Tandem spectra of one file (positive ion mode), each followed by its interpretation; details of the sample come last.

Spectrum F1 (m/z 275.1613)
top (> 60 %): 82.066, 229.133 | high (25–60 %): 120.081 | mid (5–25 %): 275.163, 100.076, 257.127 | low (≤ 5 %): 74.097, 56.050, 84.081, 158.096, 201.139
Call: Small ions: 100.076 C5H10NO+, 82.066 C5H8N+. Observed at 2.3 min.

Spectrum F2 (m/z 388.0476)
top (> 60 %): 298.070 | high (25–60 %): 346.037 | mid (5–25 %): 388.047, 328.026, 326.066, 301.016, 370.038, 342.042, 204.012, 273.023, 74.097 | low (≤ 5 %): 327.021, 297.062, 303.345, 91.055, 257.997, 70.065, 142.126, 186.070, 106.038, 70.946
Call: Mass differences fit H2O to 370.038, C2H2O to 346.037, C2H4O2 to 328.026. Small ions: 74.097 C4H12N+. Tentative formulas, best first: C10H18N3O9S2+, score 0.31. Observed at 2.1 min.

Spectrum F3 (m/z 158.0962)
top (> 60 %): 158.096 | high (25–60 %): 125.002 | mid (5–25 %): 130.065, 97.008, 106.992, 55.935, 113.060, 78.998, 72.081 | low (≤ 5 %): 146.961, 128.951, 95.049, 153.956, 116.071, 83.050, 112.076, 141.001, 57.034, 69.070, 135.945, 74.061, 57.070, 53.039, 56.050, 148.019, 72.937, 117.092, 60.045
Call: Ion formula probably C11H12N+. Possibly formed in the source. Observed at 2.1 min.

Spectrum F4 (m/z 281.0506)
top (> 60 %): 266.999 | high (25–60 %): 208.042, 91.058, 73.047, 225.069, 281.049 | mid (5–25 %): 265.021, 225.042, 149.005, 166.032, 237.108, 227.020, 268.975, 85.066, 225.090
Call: Reads as siloxane background ion. Confidence 0.95. Observed at 2.4 min.

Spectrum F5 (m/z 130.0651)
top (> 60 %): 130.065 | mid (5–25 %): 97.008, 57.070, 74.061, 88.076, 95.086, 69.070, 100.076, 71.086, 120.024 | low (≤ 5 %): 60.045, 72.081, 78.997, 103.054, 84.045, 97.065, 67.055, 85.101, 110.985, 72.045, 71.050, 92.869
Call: Ion formula C9H8N+; adduct and structure open. Observed at 2.3 min.

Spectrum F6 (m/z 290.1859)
top (> 60 %): 74.097 [C4H12N+] | mid (5–25 %): 100.039 [C4H6NO2+ loss of C12H18N2], 202.108, 102.092 [C5H12NO+ loss of C11H12N2O], 57.070 [C4H9+], 123.117 [C9H15+ loss of C7H9N3O2], 223.861, 228.061
Call: Ion formula probably C16H24N3O2+. Another ion of the same compound would help confirm this. Confidence 0.60. Observed at 2.1 min.

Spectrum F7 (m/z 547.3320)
top (> 60 %): 89.060 [C4H9O2+ (piece *CCOCCO)] | high (25–60 %): 133.086 [C6H13O3+ (piece *CCOCCOCCO)] | mid (5–25 %): 87.044 [C4H7O2+], 177.112 [C8H17O4+ (piece *CCOCCOCCOCCO)] | low (≤ 5 %): 117.092, 124.876, 62.029
Call: [M+H]+ of C24H50O13, probably dodecaethylene glycol, OCCOCCOCCOCCOCCOCCOCCOCCOCCOCCOCCOCCO. Confidence 0.84. Observed at 2.2 min.
Candidates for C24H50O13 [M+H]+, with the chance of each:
- dodecaethylene glycol, OCCOCCOCCOCCOCCOCCOCCOCCOCCOCCOCCOCCO 0.84
- none of these 0.16

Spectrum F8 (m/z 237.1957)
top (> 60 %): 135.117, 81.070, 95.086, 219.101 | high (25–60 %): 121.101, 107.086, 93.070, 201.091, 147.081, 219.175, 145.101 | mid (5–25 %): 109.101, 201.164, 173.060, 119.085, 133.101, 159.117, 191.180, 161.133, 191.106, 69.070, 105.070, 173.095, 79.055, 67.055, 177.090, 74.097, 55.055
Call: Small ions: 161.133 C12H17+, 135.117 C10H15+, 133.101 C10H13+, 121.101 C9H13+, 109.101 C8H13+, 107.086 C8H11+, 105.070 C8H9+, 95.086 C7H11+, 93.070 C7H9+, 81.070 C6H9+, 79.055 C6H7+, 74.097 C4H12N+, 69.070 C5H9+, 67.055 C5H7+, 55.055 C4H7+. Tentative formulas, best first: C14H25N2O+, score 0.43. Observed at 2.2 min.

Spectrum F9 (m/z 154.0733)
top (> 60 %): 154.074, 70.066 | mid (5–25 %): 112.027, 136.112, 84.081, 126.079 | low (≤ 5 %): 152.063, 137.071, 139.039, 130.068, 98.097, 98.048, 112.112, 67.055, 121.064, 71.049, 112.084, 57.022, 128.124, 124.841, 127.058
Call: Mass differences fit C3H6 to 112.027. Small ions: 84.081 C5H10N+. Observed at 2.1 min.

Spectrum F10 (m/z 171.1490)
top (> 60 %): 89.071 [C3H9N2O+ loss of C6H10], 171.149 [precursor], 72.045 [C3H6NO+ loss of C6H13N] | high (25–60 %): 83.086 [C6H11+ loss of C3H8N2O] | mid (5–25 %): 55.055 [C4H7+ loss of C5H12N2O], 156.093 | low (≤ 5 %): 101.035, 130.066, 70.066, 102.037, 68.050, 94.061, 129.048, 143.084, 107.086, 79.055, 72.081, 148.977, 85.076, 51.082, 57.034
Call: Likely formula C9H18N2O ([M+H]+, ion C9H19N2O+). Confidence 0.90. Observed at 2.2 min.
Candidates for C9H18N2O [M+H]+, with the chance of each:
- 3-Cyclohexyl-1,1-dimethylurea, CN(C)C(=O)NC1CCCCC1 0.28
- none of these 0.72

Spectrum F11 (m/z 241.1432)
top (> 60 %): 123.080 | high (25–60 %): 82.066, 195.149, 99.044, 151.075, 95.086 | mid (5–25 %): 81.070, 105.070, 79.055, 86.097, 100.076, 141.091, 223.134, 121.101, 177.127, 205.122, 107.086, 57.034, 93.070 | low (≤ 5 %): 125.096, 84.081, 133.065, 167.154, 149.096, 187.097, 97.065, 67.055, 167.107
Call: Mass differences fit C6H10O4 to 95.086. Small ions: 141.091 C8H13O2+, 123.080 C8H11O+, 121.101 C9H13+, 107.086 C8H11+, 105.070 C8H9+, 99.044 C5H7O2+, 95.086 C7H11+, 93.070 C7H9+, 86.097 C5H12N+, 82.066 C5H8N+, 81.070 C6H9+, 79.055 C6H7+. Observed at 2.2 min.

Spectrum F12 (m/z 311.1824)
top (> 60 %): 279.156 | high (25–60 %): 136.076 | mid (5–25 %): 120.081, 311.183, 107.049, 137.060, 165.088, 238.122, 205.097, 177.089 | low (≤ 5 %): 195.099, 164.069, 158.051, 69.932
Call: Mass differences fit CH4O to 279.156. Small ions: 136.076 C8H10NO+, 107.049 C7H7O+. Observed at 2.3 min.

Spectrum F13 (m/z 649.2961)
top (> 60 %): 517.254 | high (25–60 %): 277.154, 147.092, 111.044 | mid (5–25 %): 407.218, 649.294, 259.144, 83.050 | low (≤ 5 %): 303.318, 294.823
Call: Mass differences fit C5H8O4 to 517.254. Small ions: 147.092 C9H11N2+, 111.044 C6H7O2+, 83.050 C5H7O+. Tentative formulas, best first: C32H45N2O12+, score 0.29. Observed at 2.3 min.

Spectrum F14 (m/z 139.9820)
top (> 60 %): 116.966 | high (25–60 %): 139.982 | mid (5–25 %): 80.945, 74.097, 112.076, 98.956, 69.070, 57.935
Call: No annotation. Observed at 2.3 min.

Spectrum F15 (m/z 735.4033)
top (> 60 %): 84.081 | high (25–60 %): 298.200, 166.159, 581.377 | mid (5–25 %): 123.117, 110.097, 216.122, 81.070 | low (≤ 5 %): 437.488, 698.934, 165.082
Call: Small ions: 166.159 C11H20N+, 123.117 C9H15+, 110.097 C7H12N+, 84.081 C5H10N+, 81.070 C6H9+. Observed at 2.1 min.

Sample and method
Source: Streptomyces sp.
Acquired on: Q Exactive HF
Study design: Non-targeted metabolomics of extracts from Streptomyces isolates, intended for natural product discovery in a teaching class. Extracts of several isolates are compared with a media blank and a QC mix.
Dataset: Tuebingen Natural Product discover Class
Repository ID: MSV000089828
